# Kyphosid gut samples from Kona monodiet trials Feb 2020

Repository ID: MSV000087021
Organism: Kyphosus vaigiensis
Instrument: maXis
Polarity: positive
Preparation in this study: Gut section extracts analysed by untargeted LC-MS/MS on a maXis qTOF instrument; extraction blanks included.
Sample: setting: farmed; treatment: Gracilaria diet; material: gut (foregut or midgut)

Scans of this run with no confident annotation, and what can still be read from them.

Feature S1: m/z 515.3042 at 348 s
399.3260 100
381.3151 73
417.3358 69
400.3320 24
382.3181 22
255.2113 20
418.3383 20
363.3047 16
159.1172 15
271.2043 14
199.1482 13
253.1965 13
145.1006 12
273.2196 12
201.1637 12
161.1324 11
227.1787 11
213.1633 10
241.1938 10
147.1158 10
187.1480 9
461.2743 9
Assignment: C27H47O7S+; most likely C27H46O7S as [M+H]+. No structure assigned.

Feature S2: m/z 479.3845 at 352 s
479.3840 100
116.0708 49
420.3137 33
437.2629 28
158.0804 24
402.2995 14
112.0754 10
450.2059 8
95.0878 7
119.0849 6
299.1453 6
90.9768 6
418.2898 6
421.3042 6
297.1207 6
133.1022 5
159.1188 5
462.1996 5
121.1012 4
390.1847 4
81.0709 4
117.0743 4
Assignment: Low-mass fragments fit 121.1012 C9H13+, 116.0708 C5H10NO2+, 112.0754 C6H10NO+.

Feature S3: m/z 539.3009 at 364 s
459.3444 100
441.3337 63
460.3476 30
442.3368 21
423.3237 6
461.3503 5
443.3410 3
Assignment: C27H48NaO7S+; most likely C27H48O7S as [M+Na]+. No structure assigned.
Peaks:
  m/z 441.3337 C27H46NaO3+ loss of H2O4S
  m/z 459.3444 C27H48NaO4+ loss of SO3

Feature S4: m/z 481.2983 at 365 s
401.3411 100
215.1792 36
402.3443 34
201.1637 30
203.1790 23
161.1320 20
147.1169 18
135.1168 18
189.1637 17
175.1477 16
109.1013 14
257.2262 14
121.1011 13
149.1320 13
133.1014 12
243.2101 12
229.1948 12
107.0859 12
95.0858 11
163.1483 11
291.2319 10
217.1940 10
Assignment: C27H45O5S+; most likely C27H48O7S as [M+H-2H2O]+. No structure assigned. Class: Steroids and steroid derivatives.
Peaks:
  m/z 95.0858 C7H11+
  m/z 107.0859 C8H11+
  m/z 109.1013 C8H13+
  m/z 121.1011 C9H13+
  m/z 133.1014 C10H13+
  m/z 135.1168 C10H15+
  m/z 147.1169 C11H15+
  m/z 149.1320 C11H17+
  m/z 161.1320 C12H17+
  m/z 163.1483 C12H19+
  m/z 175.1477 C13H19+
  m/z 189.1637 C14H21+
  m/z 201.1637 C15H21+
  m/z 203.1790 C15H23+
  m/z 215.1792 C16H23+
  m/z 229.1948 C17H25+
  m/z 243.2101 C18H27+
  m/z 257.2262 C19H29+
  m/z 291.2319 C19H31O2+
  m/z 401.3411 C27H45O2+ loss of SO3

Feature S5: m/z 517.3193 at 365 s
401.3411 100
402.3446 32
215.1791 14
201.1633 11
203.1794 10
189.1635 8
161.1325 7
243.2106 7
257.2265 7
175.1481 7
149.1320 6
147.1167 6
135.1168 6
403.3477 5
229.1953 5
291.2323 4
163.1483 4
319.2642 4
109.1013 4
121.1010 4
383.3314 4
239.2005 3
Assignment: C27H49O7S+; most likely C27H48O7S as [M+H]+. No structure assigned.

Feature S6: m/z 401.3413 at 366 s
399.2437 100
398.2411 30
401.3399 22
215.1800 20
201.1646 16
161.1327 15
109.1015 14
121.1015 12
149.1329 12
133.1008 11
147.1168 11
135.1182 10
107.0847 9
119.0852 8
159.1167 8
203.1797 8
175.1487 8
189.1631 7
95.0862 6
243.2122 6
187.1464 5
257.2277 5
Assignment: The ion is C27H45O2+.

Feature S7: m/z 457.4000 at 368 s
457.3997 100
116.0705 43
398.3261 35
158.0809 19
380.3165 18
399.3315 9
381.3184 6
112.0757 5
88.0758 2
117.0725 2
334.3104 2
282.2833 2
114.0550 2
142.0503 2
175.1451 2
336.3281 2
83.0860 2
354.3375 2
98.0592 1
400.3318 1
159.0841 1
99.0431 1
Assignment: Losses from the precursor: C3H9N to 398.3261. Ranked ion formulas (unconfirmed): C26H53N2O4+ (66% of fragment height). If right, neutral C26H52N2O4, [M+H]+. Under C26H53N2O4+: assigned ions: 398.3261 C23H44NO4+, 380.3165 C23H42NO3+, 158.0809 C7H12NO3+, 142.0503 C6H8NO3+, 116.0705 C5H10NO2+, 114.0550 C5H8NO2+, 112.0757 C6H10NO+, 88.0758 C4H10NO+.

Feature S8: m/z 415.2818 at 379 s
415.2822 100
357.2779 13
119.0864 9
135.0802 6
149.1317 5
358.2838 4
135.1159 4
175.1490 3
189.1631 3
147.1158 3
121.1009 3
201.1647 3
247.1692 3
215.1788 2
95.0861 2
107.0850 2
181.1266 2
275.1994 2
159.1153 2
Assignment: Best ion formula, uncertain: C24H40NaO4+. May be an in-source fragment.
Peaks:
  m/z 95.0861 C7H11+
  m/z 107.0850 C8H11+
  m/z 119.0864 C9H11+
  m/z 121.1009 C9H13+
  m/z 135.0802 C9H11O+
  m/z 135.1159 C10H15+
  m/z 149.1317 C11H17+
  m/z 175.1490 C13H19+
  m/z 189.1631 C14H21+
  m/z 201.1647 C15H21+
  m/z 215.1788 C16H23+
  m/z 247.1692 C16H23O2+
  m/z 357.2779 C24H37O2+ loss of H3NaO2
  m/z 415.2822 C24H40NaO4+ precursor

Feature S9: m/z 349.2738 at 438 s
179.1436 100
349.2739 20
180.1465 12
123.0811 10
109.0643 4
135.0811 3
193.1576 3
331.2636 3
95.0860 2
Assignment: [M+H]+ of C22H36O3; a weak lead is 12,15-Epoxy-13,14-dimethyleicosa-10,12,14-trienoic acid, CCCCCc1oc(C=CCCCCCCCCC(=O)O)c(C)c1C or something close to it.
Chance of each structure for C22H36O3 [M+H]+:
  0.50 12,15-Epoxy-13,14-dimethyleicosa-10,12,14-trienoic acid, CCCCCc1oc(C=CCCCCCCCCC(=O)O)c(C)c1C
  0.04 10-(4-octylfuran-3-yl)dec-8-enoic acid, CCCCCCCCc1cocc1CC=CCCCCCCC(=O)O
  0.46 something else
Peaks:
  m/z 109.0643 C7H9O+
  m/z 123.0811 C8H11O+
  m/z 179.1436 C12H19O+
  m/z 349.2739 C22H37O3+ precursor

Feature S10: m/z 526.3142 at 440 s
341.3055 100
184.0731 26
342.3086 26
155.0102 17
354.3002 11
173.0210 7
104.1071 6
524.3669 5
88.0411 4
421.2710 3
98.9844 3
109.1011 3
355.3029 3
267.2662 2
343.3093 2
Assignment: Tentatively the lipid LPS 18:0 (C24H48NO9P, [M+H]+).
Peaks:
  m/z 104.1071 C5H14NO+
  m/z 155.0102 C3H8O5P+
  m/z 173.0210 C3H10O6P+
  m/z 184.0731 C5H15NO4P+
  m/z 341.3055 C21H41O3+
  m/z 354.3002 C21H40NO3+

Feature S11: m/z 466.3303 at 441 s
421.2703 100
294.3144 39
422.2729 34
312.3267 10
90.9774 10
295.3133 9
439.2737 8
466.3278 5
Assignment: Best ion formula, uncertain: C23H49NO6P+. A better scan would help confirm this.
Peaks:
  m/z 312.3267 C20H42NO+
  m/z 421.2703 C21H42O6P+ loss of C2H7N
  m/z 466.3278 C23H49NO6P+ precursor

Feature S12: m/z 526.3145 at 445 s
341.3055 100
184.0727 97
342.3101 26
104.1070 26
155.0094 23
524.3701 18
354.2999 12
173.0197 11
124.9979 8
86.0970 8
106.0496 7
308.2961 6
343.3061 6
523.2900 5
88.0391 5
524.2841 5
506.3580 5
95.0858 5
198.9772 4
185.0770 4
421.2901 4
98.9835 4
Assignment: Tentatively the lipid LPS 18:0 (C24H48NO9P, [M+H]+).
Peaks:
  m/z 86.0970 C5H12N+
  m/z 88.0391 C3H6NO2+
  m/z 95.0858 C7H11+
  m/z 104.1070 C5H14NO+
  m/z 106.0496 C3H8NO3+
  m/z 184.0727 C5H15NO4P+
  m/z 341.3055 C21H41O3+
  m/z 354.2999 C21H40NO3+

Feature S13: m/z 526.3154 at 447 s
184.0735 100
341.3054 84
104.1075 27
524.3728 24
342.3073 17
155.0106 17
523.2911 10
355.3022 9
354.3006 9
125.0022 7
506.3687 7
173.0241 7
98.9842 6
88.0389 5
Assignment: Tentatively the lipid LPS 18:0 (C24H48NO9P, [M+H]+).
Peaks:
  m/z 88.0389 C3H6NO2+
  m/z 98.9842 H4O4P+
  m/z 104.1075 C5H14NO+
  m/z 155.0106 C3H8O5P+
  m/z 184.0735 C5H15NO4P+
  m/z 341.3054 C21H41O3+
  m/z 354.3006 C21H40NO3+

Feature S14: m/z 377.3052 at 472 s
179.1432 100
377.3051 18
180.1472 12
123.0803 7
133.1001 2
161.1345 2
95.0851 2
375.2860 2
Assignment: C24H41O3+; most likely C24H40O3 as [M+H]+. No structure assigned.
Chance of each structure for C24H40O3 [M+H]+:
  0.14 CCCCCc1oc(C=CCCCCCCCCCCC(=O)O)c(C)c1C (in silico)
  0.86 something else
Peaks:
  m/z 123.0803 C8H11O+
  m/z 179.1432 C12H19O+
  m/z 377.3051 C24H41O3+ precursor

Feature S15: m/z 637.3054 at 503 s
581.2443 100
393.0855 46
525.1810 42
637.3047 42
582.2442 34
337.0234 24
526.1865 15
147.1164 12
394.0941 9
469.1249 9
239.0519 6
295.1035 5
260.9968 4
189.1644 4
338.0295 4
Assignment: Best ion formula, uncertain: C33H51O8P2+.
Chance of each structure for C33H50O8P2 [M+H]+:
  0.47 CC(C)(C)c1ccc(OP2(=O)OCC3(CO2)COP(=O)(Oc2ccc(C(C)(C)C)cc2C(C)(C)C)OC3)c(C(C)(C)C)c1
  0.53 something else
Peaks:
  m/z 147.1164 C11H15+
  m/z 189.1644 C14H21+
  m/z 337.0234 C11H15O8P2+
  m/z 393.0855 C15H23O8P2+
  m/z 525.1810 C25H35O8P2+
  m/z 581.2443 C29H43O8P2+ loss of C4H8
  m/z 637.3047 C33H51O8P2+ precursor

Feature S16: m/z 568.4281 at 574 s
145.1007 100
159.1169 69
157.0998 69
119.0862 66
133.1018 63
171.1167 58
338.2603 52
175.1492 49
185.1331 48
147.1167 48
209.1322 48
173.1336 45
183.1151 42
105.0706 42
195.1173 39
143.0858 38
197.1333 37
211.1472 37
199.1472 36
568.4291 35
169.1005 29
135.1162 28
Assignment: Low-mass fragments fit 171.1167 C13H15+, 159.1169 C12H15+, 147.1167 C11H15+, 143.0858 C11H11+.

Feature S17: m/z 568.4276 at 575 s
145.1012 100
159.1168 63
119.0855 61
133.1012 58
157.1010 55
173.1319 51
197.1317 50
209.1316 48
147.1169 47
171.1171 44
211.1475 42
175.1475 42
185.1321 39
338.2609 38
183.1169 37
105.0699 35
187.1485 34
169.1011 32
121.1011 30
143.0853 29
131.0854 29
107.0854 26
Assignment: Low-mass fragments fit 171.1171 C13H15+, 169.1011 C13H13+, 159.1168 C12H15+, 157.1010 C12H13+, 147.1169 C11H15+, 145.1012 C11H13+, 143.0853 C11H11+, 133.1012 C10H13+, 131.0854 C10H11+, 121.1011 C9H13+, 119.0855 C9H11+, 107.0854 C8H11+, 105.0699 C8H9+.

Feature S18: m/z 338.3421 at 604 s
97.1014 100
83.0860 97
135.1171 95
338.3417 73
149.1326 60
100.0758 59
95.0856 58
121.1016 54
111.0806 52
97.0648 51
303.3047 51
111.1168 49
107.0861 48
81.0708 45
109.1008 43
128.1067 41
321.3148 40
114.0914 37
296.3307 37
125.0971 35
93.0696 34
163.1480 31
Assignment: C22H44NO+; most likely C22H43NO as [M+H]+. No structure assigned.
Peaks:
  m/z 81.0708 C6H9+
  m/z 83.0860 C6H11+
  m/z 93.0696 C7H9+
  m/z 95.0856 C7H11+
  m/z 97.0648 C6H9O+
  m/z 97.1014 C7H13+
  m/z 100.0758 C5H10NO+
  m/z 107.0861 C8H11+
  m/z 109.1008 C8H13+
  m/z 111.0806 C7H11O+
  m/z 111.1168 C8H15+
  m/z 114.0914 C6H12NO+
  m/z 121.1016 C9H13+
  m/z 125.0971 C8H13O+
  m/z 128.1067 C7H14NO+
  m/z 135.1171 C10H15+
  m/z 149.1326 C11H17+
  m/z 163.1480 C12H19+
  m/z 296.3307 C20H42N+ loss of C2H2O
  m/z 303.3047 C22H39+ loss of H2O + NH3
  m/z 321.3148 C22H41O+ loss of NH3
  m/z 338.3417 C22H44NO+ precursor

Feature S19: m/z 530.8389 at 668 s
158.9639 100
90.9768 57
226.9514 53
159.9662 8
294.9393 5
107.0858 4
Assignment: Probably not a sample metabolite as such: salt cluster ion, C5H9O12Cl2Na7K+.

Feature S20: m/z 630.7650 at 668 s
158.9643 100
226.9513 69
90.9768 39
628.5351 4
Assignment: Reads as inorganic or metal-containing ion.

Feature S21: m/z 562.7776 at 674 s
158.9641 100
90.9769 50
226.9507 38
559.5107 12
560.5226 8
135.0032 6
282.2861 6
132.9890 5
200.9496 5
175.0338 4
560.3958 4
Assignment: Reads as inorganic or metal-containing ion.

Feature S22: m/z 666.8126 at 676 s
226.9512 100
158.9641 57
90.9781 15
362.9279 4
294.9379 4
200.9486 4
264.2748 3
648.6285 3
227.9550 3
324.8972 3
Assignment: Reads as inorganic or metal-containing ion.
